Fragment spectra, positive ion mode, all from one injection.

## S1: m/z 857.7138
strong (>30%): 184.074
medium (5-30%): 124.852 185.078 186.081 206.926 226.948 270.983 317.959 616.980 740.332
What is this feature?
Tentatively the lipid PC O-42:2 (C50H98NO7P, [M+H]+). The selected precursor is its M+1 isotope peak. Retention 545 s.

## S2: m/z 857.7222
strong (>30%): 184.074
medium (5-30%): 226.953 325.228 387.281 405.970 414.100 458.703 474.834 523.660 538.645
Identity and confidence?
Tentatively the lipid PC O-42:2 (C50H98NO7P, [M+H]+). The selected precursor is its M+1 isotope peak. Retention 565 s.

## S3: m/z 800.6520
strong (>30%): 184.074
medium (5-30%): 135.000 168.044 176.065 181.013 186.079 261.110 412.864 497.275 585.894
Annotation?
Tentatively the lipid PC O-38:2 (C46H90NO7P, [M+H]+). Retention 519 s.

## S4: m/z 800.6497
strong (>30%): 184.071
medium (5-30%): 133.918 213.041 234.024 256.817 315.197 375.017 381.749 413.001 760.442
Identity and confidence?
Ion formula probably C46H91NO7P+. This spectrum alone may not be enough to confirm it. Retention 479 s.

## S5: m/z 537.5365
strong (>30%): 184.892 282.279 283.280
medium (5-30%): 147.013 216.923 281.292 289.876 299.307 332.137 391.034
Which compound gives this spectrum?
Ion formula probably C34H69N2O2+. Some main peaks are unassigned, so the spectrum may be mixed. Retention 628 s.

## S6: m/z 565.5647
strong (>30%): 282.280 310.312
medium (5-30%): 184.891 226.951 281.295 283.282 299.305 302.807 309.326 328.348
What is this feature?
Ion formula probably C36H73N2O2+. A better scan would help confirm this. Some main peaks are unassigned, so the spectrum may be mixed. Retention 623 s.

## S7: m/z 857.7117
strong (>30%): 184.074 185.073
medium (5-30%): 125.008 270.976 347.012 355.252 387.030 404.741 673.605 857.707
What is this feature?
Ion formula probably C50H99NO7P+. The selected precursor is its M+1 isotope peak. Retention 552 s.

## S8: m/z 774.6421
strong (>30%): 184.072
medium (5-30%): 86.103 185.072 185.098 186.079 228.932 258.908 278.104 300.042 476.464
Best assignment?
Ion formula probably C44H89NO7P+. A better scan would help confirm this. Retention 546 s.

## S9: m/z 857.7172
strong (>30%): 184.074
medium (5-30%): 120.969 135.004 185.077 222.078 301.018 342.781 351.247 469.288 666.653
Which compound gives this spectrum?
Tentatively the lipid PC O-42:2 (C50H98NO7P, [M+H]+). The selected precursor is its M+1 isotope peak. Retention 556 s.

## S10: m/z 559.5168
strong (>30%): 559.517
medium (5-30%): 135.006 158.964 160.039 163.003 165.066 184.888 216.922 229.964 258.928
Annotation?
Ion formula probably C34H68N2NaO2+. Another ion of the same compound would help confirm this. Retention 629 s.

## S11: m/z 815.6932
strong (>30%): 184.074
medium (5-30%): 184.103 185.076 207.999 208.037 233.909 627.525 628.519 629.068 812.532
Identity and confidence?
Tentatively the lipid SM 42:1;O2 (C47H95N2O6P, [M+H]+). A better scan would help confirm this. Retention 575 s.
Annotated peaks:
208.037 C6H11NO5P+
627.525 C36H72N2O4P+

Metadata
Mass spectrometer: maXis
Run type: blank
Method: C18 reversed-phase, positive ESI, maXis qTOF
Dataset: Cross Sectional CF Sputum Samples
